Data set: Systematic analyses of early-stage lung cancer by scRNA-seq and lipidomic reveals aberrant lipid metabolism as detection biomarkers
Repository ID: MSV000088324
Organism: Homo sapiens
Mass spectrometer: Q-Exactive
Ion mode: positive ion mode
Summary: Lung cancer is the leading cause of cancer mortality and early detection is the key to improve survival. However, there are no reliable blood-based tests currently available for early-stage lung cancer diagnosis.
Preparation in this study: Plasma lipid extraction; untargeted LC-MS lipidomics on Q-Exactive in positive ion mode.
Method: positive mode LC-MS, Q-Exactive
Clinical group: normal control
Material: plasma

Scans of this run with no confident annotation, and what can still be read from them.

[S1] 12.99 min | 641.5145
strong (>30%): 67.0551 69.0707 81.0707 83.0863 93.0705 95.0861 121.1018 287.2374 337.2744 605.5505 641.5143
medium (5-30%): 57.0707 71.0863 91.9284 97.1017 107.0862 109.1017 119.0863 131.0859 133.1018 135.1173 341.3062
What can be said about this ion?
C41H69O5+; most likely C41H68O5 as [M+H]+. No structure assigned. (p = 0.96).
Annotated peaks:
- 641.5143: C41H69O5+ precursor
- 341.3062: C21H41O3+
- 337.2744: C21H37O3+
- 287.2374: C20H31O+
- 135.1173: C10H15+
- 133.1018: C10H13+
- 131.0859: C10H11+
- 121.1018: C9H13+
- 119.0863: C9H11+
- 109.1017: C8H13+
- 107.0862: C8H11+
- 97.1017: C7H13+
- 95.0861: C7H11+
- 93.0705: C7H9+
- 83.0863: C6H11+
- 81.0707: C6H9+
- 71.0863: C5H11+
- 69.0707: C5H9+
- 67.0551: C5H7+
- 57.0707: C4H9+

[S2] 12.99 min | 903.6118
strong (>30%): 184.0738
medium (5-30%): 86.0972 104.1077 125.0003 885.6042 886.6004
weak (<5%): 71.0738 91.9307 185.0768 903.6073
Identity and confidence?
Losses from the precursor: H2O to 885.6042. Small ions: 104.1077 C5H14NO+, 86.0972 C5H12N+.

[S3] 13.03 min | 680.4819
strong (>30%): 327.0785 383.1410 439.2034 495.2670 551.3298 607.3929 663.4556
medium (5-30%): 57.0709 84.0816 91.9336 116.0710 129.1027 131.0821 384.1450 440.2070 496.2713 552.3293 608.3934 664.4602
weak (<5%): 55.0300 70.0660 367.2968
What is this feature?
[M+NH4]+ of C42H63O4P, probably Tris(2,4-di-tert-butylphenyl)phosphate, CC(C)(C)c1ccc(OP(=O)(Oc2ccc(C(C)(C)C)cc2C(C)(C)C)Oc2ccc(C(C)(C)C)cc2C(C)(C)C)c(C(C)(C)C)c1. Likely class: Organic phosphoric acids and derivatives. (p = 0.84).
Structure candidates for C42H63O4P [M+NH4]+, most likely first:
- 0.84 Tris(2,4-di-tert-butylphenyl)phosphate, CC(C)(C)c1ccc(OP(=O)(Oc2ccc(C(C)(C)C)cc2C(C)(C)C)Oc2ccc(C(C)(C)C)cc2C(C)(C)C)c(C(C)(C)C)c1
- 0.16 none of these
Annotated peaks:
- 663.4556: C42H64O4P+ (loss of NH3)
- 607.3929: C38H56O4P+ (loss of C4H11N)
- 552.3293: C33H47NO4P+
- 551.3298: C34H48O4P+
- 495.2670: C30H40O4P+
- 439.2034: C26H32O4P+
- 383.1410: C22H24O4P+
- 327.0785: C18H16O4P+
- 57.0709: C4H9+ from *C(C)(C)C

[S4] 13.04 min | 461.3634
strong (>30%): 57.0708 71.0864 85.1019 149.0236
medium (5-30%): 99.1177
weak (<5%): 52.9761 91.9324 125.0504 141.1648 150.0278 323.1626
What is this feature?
[M+H]+ of C29H48O4; a weak lead is CC(C)CCCCCCCCOC(=O)c1ccccc1C(=O)OCCCCCCCC(C)C or something close to it. Likely class: Benzene and substituted derivatives. (p = 0.51).
Structure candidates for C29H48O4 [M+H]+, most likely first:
- 0.11 CC(C)CCCCCCCCOC(=O)c1ccccc1C(=O)OCCCCCCCC(C)C
- 0.08 1-O-decyl 2-O-undecyl benzene-1,2-dicarboxylate, CCCCCCCCCCCOC(=O)c1ccccc1C(=O)OCCCCCCCCCC
- 0.05 CC(C)CCCCCCCCCCOC(=O)c1ccccc1C(=O)OCCCCCC(C)C
- 0.04 1-O-decyl 2-O-(9-methyldecyl) benzene-1,2-dicarboxylate, CCCCCCCCCCOC(=O)c1ccccc1C(=O)OCCCCCCCCC(C)C
- 0.03 2-O-(8-methylnonyl) 1-O-undecyl benzene-1,2-dicarboxylate, CCCCCCCCCCCOC(=O)c1ccccc1C(=O)OCCCCCCCC(C)C
- 0.69 none of these
Annotated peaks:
- 149.0236: C8H5O3+
- 99.1177: C7H15+
- 85.1019: C6H13+
- 71.0864: C5H11+
- 57.0708: C4H9+

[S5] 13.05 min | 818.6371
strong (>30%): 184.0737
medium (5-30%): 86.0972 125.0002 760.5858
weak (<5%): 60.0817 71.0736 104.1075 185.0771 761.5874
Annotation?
Best ion formula, uncertain: C47H90NNaO6P+. This ion alone may not settle the call. (p = 0.66).
Annotated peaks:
- 86.0972: C5H12N+

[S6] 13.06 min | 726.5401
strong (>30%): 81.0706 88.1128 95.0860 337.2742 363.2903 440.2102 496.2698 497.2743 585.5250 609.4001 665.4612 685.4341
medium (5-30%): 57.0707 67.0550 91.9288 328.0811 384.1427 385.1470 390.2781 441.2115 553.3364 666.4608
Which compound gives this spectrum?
Tentatively the lipid PE O-36:4 (C41H76NO7P, [M+H]+). A better scan would help confirm this. (p = 0.67).
Annotated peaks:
- 666.4608: C38H67O7P+•
- 585.5250: C39H69O3+
- 390.2781: C20H41NO4P+
- 363.2903: C23H39O3+
- 337.2742: C21H37O3+
- 95.0860: C7H11+
- 88.1128: C5H14N+
- 81.0706: C6H9+
- 67.0550: C5H7+
- 57.0707: C4H9+

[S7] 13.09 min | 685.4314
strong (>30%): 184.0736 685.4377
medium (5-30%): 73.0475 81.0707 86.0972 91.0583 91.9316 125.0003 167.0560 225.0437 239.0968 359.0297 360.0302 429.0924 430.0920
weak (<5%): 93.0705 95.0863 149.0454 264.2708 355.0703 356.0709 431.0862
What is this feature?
Reads as siloxane background ion. (p = 0.95)

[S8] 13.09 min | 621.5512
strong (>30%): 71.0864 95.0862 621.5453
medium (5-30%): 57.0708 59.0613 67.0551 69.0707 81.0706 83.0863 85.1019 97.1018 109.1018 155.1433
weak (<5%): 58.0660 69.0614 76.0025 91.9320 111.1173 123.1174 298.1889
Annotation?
Best ion formula, uncertain: C39H73O5+.
Annotated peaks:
- 621.5453: C39H73O5+ precursor
- 155.1433: C10H19O+
- 123.1174: C9H15+
- 111.1173: C8H15+
- 109.1018: C8H13+
- 97.1018: C7H13+
- 95.0862: C7H11+
- 85.1019: C6H13+
- 83.0863: C6H11+
- 81.0706: C6H9+
- 71.0864: C5H11+
- 69.0707: C5H9+
- 67.0551: C5H7+
- 57.0708: C4H9+

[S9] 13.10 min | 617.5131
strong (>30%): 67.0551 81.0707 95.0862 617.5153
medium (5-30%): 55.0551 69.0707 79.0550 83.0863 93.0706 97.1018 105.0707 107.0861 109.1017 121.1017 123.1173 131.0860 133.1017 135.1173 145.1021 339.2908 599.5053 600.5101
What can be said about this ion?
Best ion formula, uncertain: C39H69O5+. (p = 0.70).
Annotated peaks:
- 617.5153: C39H69O5+ precursor
- 599.5053: C39H67O4+ (loss of H2O)
- 339.2908: C21H39O3+
- 145.1021: C11H13+
- 135.1173: C10H15+
- 133.1017: C10H13+
- 131.0860: C10H11+
- 123.1173: C9H15+
- 121.1017: C9H13+
- 109.1017: C8H13+
- 107.0861: C8H11+
- 105.0707: C8H9+
- 97.1018: C7H13+
- 95.0862: C7H11+
- 93.0706: C7H9+
- 83.0863: C6H11+
- 81.0707: C6H9+
- 79.0550: C6H7+
- 69.0707: C5H9+
- 67.0551: C5H7+
- 55.0551: C4H7+

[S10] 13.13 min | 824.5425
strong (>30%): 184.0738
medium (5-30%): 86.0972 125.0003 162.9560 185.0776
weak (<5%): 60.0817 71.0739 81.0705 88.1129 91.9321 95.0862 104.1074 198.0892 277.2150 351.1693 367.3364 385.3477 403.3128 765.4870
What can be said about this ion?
Best ion formula, uncertain: C45H79NO10P+.
Annotated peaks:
- 125.0003: C2H6O4P+
- 86.0972: C5H12N+
- 60.0817: C3H10N+

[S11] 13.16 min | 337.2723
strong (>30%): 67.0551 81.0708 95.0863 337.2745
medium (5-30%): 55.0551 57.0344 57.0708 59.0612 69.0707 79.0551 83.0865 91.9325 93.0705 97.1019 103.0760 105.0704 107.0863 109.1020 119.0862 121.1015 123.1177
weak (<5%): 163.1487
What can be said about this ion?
Tentatively the lipid MG 18:2 (C21H38O4, [M+H-H2O]+). (p = 0.70).
Annotated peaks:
- 337.2745: C21H37O3+ precursor
- 163.1487: C12H19+
- 123.1177: C9H15+
- 121.1015: C9H13+
- 119.0862: C9H11+
- 109.1020: C8H13+
- 107.0863: C8H11+
- 105.0704: C8H9+
- 103.0760: C5H11O2+
- 97.1019: C7H13+
- 95.0863: C7H11+
- 93.0705: C7H9+
- 83.0865: C6H11+
- 81.0708: C6H9+
- 79.0551: C6H7+
- 69.0707: C5H9+
- 67.0551: C5H7+
- 57.0708: C4H9+
- 57.0344: C3H5O+
- 55.0551: C4H7+

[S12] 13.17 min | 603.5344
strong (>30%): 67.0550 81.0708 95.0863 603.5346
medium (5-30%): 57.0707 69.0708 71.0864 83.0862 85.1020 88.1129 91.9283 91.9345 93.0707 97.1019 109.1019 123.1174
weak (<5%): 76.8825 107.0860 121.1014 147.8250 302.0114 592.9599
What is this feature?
Best ion formula, uncertain: C39H71O4+.
Annotated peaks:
- 603.5346: C39H71O4+ precursor
- 123.1174: C9H15+
- 121.1014: C9H13+
- 109.1019: C8H13+
- 107.0860: C8H11+
- 97.1019: C7H13+
- 95.0863: C7H11+
- 93.0707: C7H9+
- 85.1020: C6H13+
- 83.0862: C6H11+
- 81.0708: C6H9+
- 71.0864: C5H11+
- 69.0708: C5H9+
- 67.0550: C5H7+
- 57.0707: C4H9+

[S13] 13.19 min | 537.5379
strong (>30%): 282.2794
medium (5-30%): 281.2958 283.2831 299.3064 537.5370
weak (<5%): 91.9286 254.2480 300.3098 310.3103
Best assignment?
[M+H]+ of C34H68N2O2; a weak lead is N-[2-(hexadecanoylamino)ethyl]hexadecanamide, CCCCCCCCCCCCCCCC(=O)NCCNC(=O)CCCCCCCCCCCCCCC or something close to it. Likely class: Fatty Acyls. (p = 0.68).
Structure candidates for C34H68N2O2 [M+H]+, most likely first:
- 0.68 N-[2-(hexadecanoylamino)ethyl]hexadecanamide, CCCCCCCCCCCCCCCC(=O)NCCNC(=O)CCCCCCCCCCCCCCC
- 0.32 none of these
Annotated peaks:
- 537.5370: C34H69N2O2+ precursor
- 299.3064: C18H39N2O+
- 282.2794: C18H36NO+
- 281.2958: C18H37N2+

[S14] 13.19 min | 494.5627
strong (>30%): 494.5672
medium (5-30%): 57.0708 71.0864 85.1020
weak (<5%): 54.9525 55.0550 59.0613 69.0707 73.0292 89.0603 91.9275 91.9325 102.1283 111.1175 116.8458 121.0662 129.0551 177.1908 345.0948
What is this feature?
Small ions: 121.0662 C8H9O+, 111.1175 C8H15+, 102.1283 C6H16N+, 89.0603 C4H9O2+, 85.1020 C6H13+, 73.0292 C3H5O2+, 71.0864 C5H11+, 69.0707 C5H9+, 59.0613 C2H7N2+, 57.0708 C4H9+, 55.0550 C4H7+. Tentative formulas, best first: C34H72N+ (52% of fragment height).

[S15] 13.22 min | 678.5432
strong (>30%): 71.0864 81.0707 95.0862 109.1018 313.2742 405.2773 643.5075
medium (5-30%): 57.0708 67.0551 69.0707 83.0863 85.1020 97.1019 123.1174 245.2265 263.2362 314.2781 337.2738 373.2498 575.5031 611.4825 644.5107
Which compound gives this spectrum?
Losses from the precursor: H2O + NH3 to 643.5075. Small ions: 123.1174 C9H15+, 109.1018 C8H13+, 97.1019 C7H13+, 95.0862 C7H11+, 85.1020 C6H13+, 83.0863 C6H11+, 81.0707 C6H9+, 71.0864 C5H11+, 69.0707 C5H9+, 67.0551 C5H7+, 57.0708 C4H9+.
